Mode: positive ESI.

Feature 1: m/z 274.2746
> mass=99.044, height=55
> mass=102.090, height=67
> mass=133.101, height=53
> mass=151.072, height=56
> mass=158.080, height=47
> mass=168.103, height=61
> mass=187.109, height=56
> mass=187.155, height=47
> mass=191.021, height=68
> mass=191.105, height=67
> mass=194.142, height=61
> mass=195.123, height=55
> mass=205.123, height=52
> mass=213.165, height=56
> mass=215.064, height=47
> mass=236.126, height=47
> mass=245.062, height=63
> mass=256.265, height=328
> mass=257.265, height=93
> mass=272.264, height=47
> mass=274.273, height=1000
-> Composition C16H36NO2+; not identified further. This scan alone may not settle the call. Observed at 5.0 min.

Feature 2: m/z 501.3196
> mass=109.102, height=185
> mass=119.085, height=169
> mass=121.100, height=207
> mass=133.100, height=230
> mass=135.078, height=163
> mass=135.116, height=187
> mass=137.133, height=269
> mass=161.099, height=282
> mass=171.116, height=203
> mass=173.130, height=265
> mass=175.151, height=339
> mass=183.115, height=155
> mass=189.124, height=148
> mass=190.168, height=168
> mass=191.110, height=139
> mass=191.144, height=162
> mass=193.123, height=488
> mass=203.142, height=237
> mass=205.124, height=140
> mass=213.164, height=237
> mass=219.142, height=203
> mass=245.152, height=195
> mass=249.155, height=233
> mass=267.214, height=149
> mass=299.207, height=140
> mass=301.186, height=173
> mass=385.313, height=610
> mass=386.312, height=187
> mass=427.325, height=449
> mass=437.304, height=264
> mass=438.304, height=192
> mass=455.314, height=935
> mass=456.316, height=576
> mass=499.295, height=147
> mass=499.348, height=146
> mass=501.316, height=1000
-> Neutral losses: CH2O2 to 455.314, CH2O2 + H2O to 437.304. Fragments with one fitting formula: 171.116 C13H15+, 137.133 C10H17+, 135.116 C10H15+, 119.085 C9H11+, 109.102 C8H13+. Observed at 5.6 min.

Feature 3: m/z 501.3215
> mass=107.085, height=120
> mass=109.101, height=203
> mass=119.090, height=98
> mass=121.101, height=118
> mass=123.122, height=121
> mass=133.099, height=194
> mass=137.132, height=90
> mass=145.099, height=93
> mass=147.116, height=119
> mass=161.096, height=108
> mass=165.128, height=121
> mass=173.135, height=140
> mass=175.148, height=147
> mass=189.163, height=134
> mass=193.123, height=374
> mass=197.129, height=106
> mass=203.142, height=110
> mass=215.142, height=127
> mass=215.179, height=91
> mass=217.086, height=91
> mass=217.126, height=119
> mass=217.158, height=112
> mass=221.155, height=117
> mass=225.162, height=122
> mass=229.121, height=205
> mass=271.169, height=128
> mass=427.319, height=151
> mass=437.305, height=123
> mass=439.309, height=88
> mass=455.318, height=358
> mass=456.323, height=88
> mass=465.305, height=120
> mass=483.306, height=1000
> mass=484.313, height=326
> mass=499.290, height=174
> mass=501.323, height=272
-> Best ion formula, uncertain: C30H45O6+. Observed at 5.8 min.

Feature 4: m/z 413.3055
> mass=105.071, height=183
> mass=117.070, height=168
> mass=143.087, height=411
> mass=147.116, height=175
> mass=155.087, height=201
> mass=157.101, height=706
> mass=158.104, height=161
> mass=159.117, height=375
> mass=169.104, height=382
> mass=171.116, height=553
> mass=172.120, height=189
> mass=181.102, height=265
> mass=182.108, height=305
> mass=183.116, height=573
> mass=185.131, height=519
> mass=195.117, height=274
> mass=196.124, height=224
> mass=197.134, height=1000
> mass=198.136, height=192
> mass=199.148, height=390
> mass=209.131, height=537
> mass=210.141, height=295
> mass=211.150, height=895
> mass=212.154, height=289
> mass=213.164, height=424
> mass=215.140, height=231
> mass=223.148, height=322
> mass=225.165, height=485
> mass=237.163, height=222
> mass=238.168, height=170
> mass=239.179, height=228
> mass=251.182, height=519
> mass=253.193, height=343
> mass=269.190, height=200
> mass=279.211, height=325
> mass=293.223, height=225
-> Composition C27H41O3+; not identified further. Likely class: Steroids and steroid derivatives. Observed at 6.0 min.
Peak formulas, by exact mass: 117.070: C9H9+; 147.116: C11H15+; 157.101: C12H13+; 159.117: C12H15+; 171.116: C13H15+; 181.102: C14H13+; 182.108: C14H14+•; 183.116: C14H15+; 185.131: C14H17+; 195.117: C15H15+; 196.124: C15H16+•; 199.148: C15H19+; 209.131: C16H17+; 210.141: C16H18+•; 213.164: C16H21+; 223.148: C17H19+ (C10H22O3 lost); 237.163: C18H21+ (C9H20O3 lost); 239.179: C18H23+ (C9H18O3 lost); 269.190: C19H25O+ (C8H16O2 lost); 279.211: C21H27+ (C6H14O3 lost)

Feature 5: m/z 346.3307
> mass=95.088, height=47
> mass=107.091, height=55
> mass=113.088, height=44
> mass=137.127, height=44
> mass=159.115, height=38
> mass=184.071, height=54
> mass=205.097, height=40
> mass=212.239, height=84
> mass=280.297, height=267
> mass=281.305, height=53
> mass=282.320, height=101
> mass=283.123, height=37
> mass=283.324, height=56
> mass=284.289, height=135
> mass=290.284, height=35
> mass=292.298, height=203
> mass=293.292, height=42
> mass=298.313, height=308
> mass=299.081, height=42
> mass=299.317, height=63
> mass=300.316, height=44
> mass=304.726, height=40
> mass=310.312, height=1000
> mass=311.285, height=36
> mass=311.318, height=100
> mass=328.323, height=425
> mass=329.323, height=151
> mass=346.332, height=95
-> Composition C20H44NO3+; not identified further. This scan alone may not settle the call. Observed at 6.1 min.

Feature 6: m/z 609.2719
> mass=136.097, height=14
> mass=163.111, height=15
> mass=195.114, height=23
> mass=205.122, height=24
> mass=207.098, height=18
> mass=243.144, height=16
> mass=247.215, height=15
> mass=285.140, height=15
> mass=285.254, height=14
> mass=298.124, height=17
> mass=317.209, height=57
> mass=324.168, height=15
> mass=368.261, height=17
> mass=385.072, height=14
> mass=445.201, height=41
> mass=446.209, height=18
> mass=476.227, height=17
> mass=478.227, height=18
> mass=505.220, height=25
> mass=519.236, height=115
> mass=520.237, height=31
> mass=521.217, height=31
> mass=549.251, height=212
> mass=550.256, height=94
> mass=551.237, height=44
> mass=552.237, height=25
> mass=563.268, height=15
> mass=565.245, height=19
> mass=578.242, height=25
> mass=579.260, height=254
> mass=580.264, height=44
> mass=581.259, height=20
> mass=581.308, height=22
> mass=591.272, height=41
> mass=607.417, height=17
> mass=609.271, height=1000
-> Neutral losses: CH2O to 579.260, C2H4O2 to 549.251. Fragments with one fitting formula: 136.097 C5H14NO3+. Observed at 6.2 min.

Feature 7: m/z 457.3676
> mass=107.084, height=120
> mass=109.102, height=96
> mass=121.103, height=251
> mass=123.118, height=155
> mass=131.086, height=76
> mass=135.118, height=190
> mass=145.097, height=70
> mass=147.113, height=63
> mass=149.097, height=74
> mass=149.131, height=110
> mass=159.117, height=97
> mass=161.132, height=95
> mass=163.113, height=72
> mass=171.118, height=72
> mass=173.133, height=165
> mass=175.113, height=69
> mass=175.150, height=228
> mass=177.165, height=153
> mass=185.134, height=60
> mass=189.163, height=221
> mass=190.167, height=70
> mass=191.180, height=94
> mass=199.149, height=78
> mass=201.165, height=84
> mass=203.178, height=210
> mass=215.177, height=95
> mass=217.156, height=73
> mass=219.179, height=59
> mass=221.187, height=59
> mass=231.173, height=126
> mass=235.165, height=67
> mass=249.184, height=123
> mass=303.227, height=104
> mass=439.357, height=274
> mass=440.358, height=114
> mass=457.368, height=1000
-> Composition C30H49O3+; not identified further. Observed at 6.4 min.

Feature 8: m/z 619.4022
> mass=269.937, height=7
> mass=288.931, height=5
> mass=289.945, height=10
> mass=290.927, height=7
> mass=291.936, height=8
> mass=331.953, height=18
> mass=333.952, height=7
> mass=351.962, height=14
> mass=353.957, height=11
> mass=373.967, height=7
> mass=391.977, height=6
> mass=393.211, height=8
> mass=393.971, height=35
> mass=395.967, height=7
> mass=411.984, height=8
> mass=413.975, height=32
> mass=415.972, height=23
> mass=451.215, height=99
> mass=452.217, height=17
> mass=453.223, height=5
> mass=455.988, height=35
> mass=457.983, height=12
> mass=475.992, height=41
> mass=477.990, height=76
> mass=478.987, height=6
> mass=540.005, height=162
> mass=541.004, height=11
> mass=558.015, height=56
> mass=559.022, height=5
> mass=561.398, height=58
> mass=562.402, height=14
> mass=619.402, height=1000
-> Best ion formula, uncertain: C30H60NaO11+. Observed at 6.4 min.

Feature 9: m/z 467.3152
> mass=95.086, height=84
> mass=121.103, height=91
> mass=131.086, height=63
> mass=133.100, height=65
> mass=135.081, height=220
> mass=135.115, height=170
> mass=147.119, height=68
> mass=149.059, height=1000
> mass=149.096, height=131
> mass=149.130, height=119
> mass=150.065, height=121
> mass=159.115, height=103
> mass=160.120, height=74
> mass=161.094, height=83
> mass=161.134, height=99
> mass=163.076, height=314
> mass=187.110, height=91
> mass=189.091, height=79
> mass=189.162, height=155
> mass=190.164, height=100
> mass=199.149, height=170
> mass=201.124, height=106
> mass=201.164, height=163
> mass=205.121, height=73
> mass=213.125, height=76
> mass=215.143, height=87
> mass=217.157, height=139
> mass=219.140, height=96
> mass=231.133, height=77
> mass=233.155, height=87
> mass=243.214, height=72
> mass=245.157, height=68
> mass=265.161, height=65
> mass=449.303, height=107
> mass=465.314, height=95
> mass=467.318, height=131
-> Best ion formula, uncertain: C30H43O4+. This scan alone may not settle the call. Observed at 6.5 min.
Peak formulas, by exact mass: 95.086: C7H11+; 131.086: C10H11+; 135.081: C9H11O+; 149.059: C9H9O2+; 149.096: C10H13O+; 163.076: C10H11O2+; 189.091: C12H13O2+; 199.149: C15H19+; 201.164: C15H21+; 205.121: C13H17O2+; 215.143: C15H19O+; 449.303: C30H41O3+ (H2O lost)

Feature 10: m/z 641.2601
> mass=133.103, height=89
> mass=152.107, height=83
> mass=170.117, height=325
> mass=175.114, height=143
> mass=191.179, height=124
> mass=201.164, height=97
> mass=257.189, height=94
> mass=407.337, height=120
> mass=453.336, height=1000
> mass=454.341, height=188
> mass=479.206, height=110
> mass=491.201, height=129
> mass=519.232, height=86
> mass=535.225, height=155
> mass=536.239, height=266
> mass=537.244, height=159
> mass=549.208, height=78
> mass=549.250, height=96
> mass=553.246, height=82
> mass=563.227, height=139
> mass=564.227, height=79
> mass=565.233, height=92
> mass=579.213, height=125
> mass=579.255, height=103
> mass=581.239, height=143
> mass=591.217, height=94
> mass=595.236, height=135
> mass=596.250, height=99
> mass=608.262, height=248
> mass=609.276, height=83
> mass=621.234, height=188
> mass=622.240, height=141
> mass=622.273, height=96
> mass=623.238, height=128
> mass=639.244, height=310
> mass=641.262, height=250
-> Best ion formula, uncertain: C35H37N4O8+. Observed at 6.6 min.

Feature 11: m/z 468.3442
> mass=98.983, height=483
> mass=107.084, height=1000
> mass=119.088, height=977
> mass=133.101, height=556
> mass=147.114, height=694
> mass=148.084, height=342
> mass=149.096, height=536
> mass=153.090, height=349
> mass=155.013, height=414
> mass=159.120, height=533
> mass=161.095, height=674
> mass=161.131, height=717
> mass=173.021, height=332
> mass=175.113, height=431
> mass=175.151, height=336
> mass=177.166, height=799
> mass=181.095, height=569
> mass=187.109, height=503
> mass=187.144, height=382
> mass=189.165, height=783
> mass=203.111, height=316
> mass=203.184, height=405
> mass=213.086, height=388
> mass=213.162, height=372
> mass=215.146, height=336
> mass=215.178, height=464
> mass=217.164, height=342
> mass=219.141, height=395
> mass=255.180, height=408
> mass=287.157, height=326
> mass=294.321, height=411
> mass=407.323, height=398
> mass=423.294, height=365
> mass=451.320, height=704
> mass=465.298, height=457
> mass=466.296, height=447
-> Best ion formula, uncertain: C23H51NO6P+. This scan alone may not settle the call. Observed at 6.7 min.

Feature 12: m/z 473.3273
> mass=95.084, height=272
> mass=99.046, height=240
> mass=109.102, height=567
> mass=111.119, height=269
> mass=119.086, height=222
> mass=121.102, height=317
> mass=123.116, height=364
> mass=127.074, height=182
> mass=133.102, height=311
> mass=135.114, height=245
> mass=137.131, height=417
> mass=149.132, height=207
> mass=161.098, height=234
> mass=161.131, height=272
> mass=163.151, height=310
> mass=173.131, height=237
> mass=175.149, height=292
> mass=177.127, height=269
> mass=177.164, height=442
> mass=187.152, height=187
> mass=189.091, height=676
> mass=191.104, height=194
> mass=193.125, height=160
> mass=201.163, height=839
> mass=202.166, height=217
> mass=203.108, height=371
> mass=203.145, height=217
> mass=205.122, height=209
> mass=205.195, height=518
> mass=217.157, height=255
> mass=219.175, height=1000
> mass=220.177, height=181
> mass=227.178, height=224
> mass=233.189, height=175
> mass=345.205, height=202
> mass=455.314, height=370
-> Best ion formula, uncertain: C29H45O5+. This scan alone may not settle the call. Observed at 6.7 min.
Peak formulas, by exact mass: 109.102: C8H13+; 119.086: C9H11+; 127.074: C7H11O2+; 133.102: C10H13+; 137.131: C10H17+; 149.132: C11H17+; 173.131: C13H17+; 177.127: C12H17O+; 177.164: C13H21+; 189.091: C12H13O2+; 201.163: C15H21+; 205.122: C13H17O2+; 205.195: C15H25+; 219.175: C15H23O+; 227.178: C17H23+; 233.189: C16H25O+; 345.205: C21H29O4+ (C8H16O lost); 455.314: C29H43O4+ (H2O lost)

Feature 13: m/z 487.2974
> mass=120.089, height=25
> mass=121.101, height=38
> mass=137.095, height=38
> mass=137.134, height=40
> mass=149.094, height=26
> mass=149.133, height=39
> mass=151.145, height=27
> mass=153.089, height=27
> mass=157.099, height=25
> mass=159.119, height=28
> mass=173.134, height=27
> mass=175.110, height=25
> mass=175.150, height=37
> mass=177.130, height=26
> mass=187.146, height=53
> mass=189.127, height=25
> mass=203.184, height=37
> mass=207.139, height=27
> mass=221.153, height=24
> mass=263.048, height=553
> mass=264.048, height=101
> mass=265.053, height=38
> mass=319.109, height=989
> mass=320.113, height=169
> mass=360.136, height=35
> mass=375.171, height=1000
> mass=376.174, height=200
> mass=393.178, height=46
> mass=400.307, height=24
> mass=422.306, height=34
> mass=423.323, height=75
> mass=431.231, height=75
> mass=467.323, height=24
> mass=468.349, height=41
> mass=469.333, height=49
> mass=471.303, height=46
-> Tentatively CC(C)(C)c1cc2c(c(C(C)(C)C)c1)OP(=O)(O)Oc1c(cc(C(C)(C)C)cc1C(C)(C)C)C2 (C29H43O4P, [M+H]+). Observed at 6.7 min.
Peak formulas, by exact mass: 319.109: C17H20O4P+ (C12H24 lost); 375.171: C21H28O4P+ (C8H16 lost)
Structure candidates for C29H43O4P [M+H]+, most likely first: CC(C)(C)c1cc2c(c(C(C)(C)C)c1)OP(=O)(O)Oc1c(cc(C(C)(C)C)cc1C(C)(C)C)C2, p=0.55; something else, p=0.45

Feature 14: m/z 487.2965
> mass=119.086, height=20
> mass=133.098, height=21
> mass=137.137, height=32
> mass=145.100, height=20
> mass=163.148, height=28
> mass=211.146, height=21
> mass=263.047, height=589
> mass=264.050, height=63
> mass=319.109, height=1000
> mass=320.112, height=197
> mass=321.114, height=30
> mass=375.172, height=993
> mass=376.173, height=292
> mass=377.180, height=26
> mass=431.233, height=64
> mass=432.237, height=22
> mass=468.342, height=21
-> Tentatively CC(C)(C)c1cc2c(c(C(C)(C)C)c1)OP(=O)(O)Oc1c(cc(C(C)(C)C)cc1C(C)(C)C)C2 (C29H43O4P, [M+H]+). Observed at 6.8 min.
Peak formulas, by exact mass: 263.047: C13H12O4P+; 319.109: C17H20O4P+ (C12H24 lost); 375.172: C21H28O4P+ (C8H16 lost); 431.233: C25H36O4P+ (C4H8 lost)
Structure candidates for C29H43O4P [M+H]+, most likely first: CC(C)(C)c1cc2c(c(C(C)(C)C)c1)OP(=O)(O)Oc1c(cc(C(C)(C)C)cc1C(C)(C)C)C2, p=0.51; CC(C)(C)c1ccc2c(C(C)(C)C)c1Cc1c(C(C)(C)C)ccc(c1C(C)(C)C)OP(=O)(O)O2, p=0.04; COP1(=O)Oc2c(cc(C(C)(C)C)cc2C(C)(C)C)-c2cc(C(C)(C)C)cc(C(C)(C)C)c2O1, p=0.04; CC(C)(C)c1cc2c(c(C(C)(C)C)c1)Cc1c(cc(C(C)(C)C)cc1C(C)(C)C)OP(=O)(O)O2, p=0.04; something else, p=0.37

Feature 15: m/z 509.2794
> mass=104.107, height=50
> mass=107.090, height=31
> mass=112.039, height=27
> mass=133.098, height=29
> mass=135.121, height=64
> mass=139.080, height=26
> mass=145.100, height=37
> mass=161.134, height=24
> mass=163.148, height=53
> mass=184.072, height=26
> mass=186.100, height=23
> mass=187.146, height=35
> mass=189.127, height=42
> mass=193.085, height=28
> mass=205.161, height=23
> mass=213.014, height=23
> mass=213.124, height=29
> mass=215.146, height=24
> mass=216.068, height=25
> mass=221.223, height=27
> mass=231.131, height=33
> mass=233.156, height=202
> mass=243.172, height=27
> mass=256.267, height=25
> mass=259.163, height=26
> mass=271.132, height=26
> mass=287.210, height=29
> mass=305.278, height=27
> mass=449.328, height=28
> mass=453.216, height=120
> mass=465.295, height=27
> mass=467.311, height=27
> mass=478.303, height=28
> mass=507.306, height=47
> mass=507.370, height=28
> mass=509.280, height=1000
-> Best ion formula, uncertain: C29H43NaO4P+. Another ion of the same compound would help confirm this. Observed at 6.8 min.

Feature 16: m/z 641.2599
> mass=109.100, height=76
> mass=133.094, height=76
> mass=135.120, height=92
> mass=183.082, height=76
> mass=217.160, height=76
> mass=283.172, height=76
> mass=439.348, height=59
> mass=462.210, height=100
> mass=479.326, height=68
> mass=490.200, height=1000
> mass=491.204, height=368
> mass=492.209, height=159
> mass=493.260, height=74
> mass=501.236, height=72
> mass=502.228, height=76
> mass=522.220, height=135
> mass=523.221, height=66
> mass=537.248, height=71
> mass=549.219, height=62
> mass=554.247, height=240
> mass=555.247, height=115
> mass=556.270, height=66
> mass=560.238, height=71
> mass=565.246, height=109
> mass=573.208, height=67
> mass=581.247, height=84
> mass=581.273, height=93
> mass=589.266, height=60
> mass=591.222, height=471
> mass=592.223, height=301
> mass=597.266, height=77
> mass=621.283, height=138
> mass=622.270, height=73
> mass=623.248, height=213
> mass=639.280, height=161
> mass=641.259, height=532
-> Likely formula C35H36N4O8 ([M+H]+, ion C35H37N4O8+). Likely class: Tetrapyrroles and derivatives. Observed at 6.9 min.
Peak formulas, by exact mass: 217.160: C15H21O+; 490.200: C32H28NO4+ (C3H9N3O4 lost); 555.247: C33H35N2O6+ (C2H2N2O2 lost); 560.238: C31H34N3O7+ (C4H3NO lost); 565.246: C33H33N4O5+ (C2H4O3 lost); 591.222: C34H31N4O6+ (CH6O2 lost); 623.248: C35H35N4O7+ (H2O lost); 641.259: C35H37N4O8+ precursor
Structure candidates for C35H36N4O8 [M+H]+, most likely first: C=CC1=C(C)C(=CC2=NC(=C3c4[nH]c(Cc5[nH]c(C=O)c(C=O)c5CC)c(C)c4C(=O)C3C(=O)OC)C(CCC(=O)O)C2C)NC1=O, p=0.08; C=CC1=C(C)C(C=C2NC(=O)C(CCC(=O)OC)=C2C)=NC1=Cc1[nH]c(C=C2NC(=O)C(CCC(=O)OC)=C2C)c(C=C)c1C(=O)O (in silico), p=0.03; something else, p=0.89

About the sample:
Source: Atta texana
Mass spectrometer: maXis
Study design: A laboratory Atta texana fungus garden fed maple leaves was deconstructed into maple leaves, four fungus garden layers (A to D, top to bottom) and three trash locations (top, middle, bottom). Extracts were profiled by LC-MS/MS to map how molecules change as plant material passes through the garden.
Setting: trash location TB
Material: ant trash material
Method: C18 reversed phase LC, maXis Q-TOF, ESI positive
Extract: dichloromethane-methanol (2:1)
Study: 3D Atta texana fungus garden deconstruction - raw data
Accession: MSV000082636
